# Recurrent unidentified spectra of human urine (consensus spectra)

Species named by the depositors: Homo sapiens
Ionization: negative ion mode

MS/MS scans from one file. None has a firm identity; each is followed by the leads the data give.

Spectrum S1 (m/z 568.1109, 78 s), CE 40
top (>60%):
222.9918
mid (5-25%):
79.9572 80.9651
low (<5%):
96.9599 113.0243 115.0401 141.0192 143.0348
Tentative formulas, best first: C24H26NO13S- (100% of fragment height).

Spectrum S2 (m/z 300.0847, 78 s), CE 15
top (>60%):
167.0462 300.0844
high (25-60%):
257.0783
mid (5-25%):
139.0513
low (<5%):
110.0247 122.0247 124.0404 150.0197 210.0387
Best ion formula, uncertain: C11H14N3O7-.
Peak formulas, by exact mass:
139.0513: C6H7N2O2- (loss of C5H7NO5)
150.0197: C7H4NO3- (loss of C4H10N2O4)
167.0462: C7H7N2O3- (loss of C4H7NO4)
257.0783: C10H13N2O6- (loss of HNCO)
300.0844: C11H14N3O7- (precursor)
Candidates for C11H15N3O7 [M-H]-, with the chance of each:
5-Carbamoylmethyl uridine, NC(=O)Cc1cn(C2OC(CO)C(O)C2O)c(=O)[nH]c1=O (0.17)
CNC(=O)c1cc(=O)[nH]c(=O)n1C1OC(CO)C(O)C1O (0.04)
Cc1cn(C2OC(C(O)C(N)=O)C(O)C2O)c(=O)[nH]c1=O (0.03)
CNC(=O)c1cn(C2OC(CO)C(O)C2O)c(=O)[nH]c1=O (0.03)
other (0.73)

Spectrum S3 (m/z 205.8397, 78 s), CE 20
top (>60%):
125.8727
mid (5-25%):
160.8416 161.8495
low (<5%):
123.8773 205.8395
Likely inorganic or metal-containing ion.

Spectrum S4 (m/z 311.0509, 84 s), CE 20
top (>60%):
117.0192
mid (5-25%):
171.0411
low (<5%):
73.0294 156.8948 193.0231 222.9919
Tentative formulas, best first: C12H11N2O8- (83% of fragment height).

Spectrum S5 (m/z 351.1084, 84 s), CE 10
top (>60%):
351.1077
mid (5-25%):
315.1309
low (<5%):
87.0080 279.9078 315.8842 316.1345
Losses from the precursor: HCl to 315.1309. Fragments with one fitting formula: 87.0080 C3H3O3-.

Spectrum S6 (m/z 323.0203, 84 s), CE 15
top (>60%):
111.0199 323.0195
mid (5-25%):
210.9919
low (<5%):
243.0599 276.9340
The ion is C9H11N2O9S-. This scan alone may not settle the call.
Peak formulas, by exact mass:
111.0199: C4H3N2O2-
210.9919: C5H7O7S- (loss of C4H4N2O2)
323.0195: C9H11N2O9S- (precursor)

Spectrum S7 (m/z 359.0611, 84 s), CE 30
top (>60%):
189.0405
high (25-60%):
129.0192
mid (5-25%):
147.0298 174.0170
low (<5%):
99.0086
Tentative formulas, best first: C14H15O11- (100% of fragment height); C18H15O6S- (100% of fragment height). Top candidate: [M-H]- of C14H16O11. If C14H15O11-: assigned ions: 189.0405 C7H9O6-, 147.0298 C5H7O5-, 129.0192 C5H5O4-.

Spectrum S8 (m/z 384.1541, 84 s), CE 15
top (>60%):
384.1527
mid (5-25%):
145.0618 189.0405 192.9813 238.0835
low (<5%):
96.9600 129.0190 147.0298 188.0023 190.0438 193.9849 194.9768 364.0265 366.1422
Losses from the precursor: H2O to 366.1422.
